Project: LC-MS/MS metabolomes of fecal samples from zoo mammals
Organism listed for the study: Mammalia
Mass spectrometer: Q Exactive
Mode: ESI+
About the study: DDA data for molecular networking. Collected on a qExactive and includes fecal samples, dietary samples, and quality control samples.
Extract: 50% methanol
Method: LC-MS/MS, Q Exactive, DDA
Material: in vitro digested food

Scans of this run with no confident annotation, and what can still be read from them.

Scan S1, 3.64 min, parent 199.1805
> 55.935 4
> 69.070 2
> 70.958 2
> 74.096 6 <C4H12N+ (loss of C7H11NO)>
> 86.096 100 <C5H12N+ (loss of C6H11NO)>
> 87.100 3
> 88.969 5
> 100.076 2
> 106.992 2
> 115.964 4
> 117.960 10
> 125.003 4
> 125.961 3
> 128.951 26
> 135.945 8
> 135.970 3
> 146.961 14
> 153.956 6
> 158.962 9
> 169.977 4
> 176.970 3
> 199.181 4 <C11H23N2O+ (precursor)>
ID: Ion formula probably C11H23N2O+. May be an in-source fragment. Confidence 0.89.

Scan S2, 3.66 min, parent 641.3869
> 70.065 59 <C4H8N+>
> 86.096 55 <C5H12N+>
> 115.087 2
> 148.060 5 <C5H10NO4+>
> 171.113 6 <C8H15N2O2+>
> 183.149 100 <C10H19N2O+>
> 184.153 4
> 211.144 93 <C11H19N2O2+>
> 212.148 5
> 239.175 4 <C13H23N2O2+>
> 261.144 35 <C11H21N2O5+>
> 268.165 9 <C13H22N3O3+>
> 284.197 3
> 324.228 2
> 340.186 3
> 352.259 2
> 353.255 4
> 358.197 57 <C16H28N3O6+>
> 359.200 5
> 381.249 5
> 466.338 2
> 471.282 2
ID: C30H53N6O9+; most likely C30H52N6O9 as [M+H]+. No structure assigned. Confidence 0.81.
Candidates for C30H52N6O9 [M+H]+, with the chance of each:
CC(C)CC(NC(=O)C(CCC(=O)O)NC(=O)C(CC(C)C)NC(=O)CNC(=O)C(CC(C)C)NC(=O)C1CCCN1)C(=O)O (in silico): 12%
CCC(C)C(N)C(=O)NC(CCC(=O)O)C(=O)NC(CC(C)C)C(=O)N1CCCC1C(=O)NC(CC(C)C)C(=O)NCC(=O)O: 4%
CCC(C)C(NC(=O)C1CCCN1C(=O)C(CC(=O)O)NC(=O)C(CC(C)C)NC(=O)C(N)CC(C)C)C(=O)NC(C)C(=O)O (in silico): 3%
something else: 81%

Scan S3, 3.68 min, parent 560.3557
> 70.065 7 <C4H8N+>
> 86.096 24 <C5H12N+>
> 110.071 90 <C5H8N3+>
> 138.066 10 <C6H8N3O+>
> 148.060 5 <C5H10NO4+>
> 159.092 7 <C10H11N2+>
> 164.118 11 <C9H14N3+>
> 183.149 9 <C10H19N2O+>
> 187.087 6 <C11H11N2O+>
> 192.113 5 <C10H14N3O+>
> 200.143 7 <C14H18N+>
> 209.140 100 <C10H17N4O+>
> 211.144 6
> 237.134 76 <C11H17N4O2+>
> 255.149 14 <C16H19N2O+>
> 261.144 7 <C11H21N2O5+>
> 272.175 36 <C16H22N3O+>
> 300.171 6 <C17H22N3O2+>
> 332.208 86 <C17H26N5O2+>
> 333.211 6
> 348.203 7 <C17H26N5O3+>
> 350.219 23 <C17H28N5O3+>
ID: Ion formula probably C28H46N7O5+. Confidence 0.78.
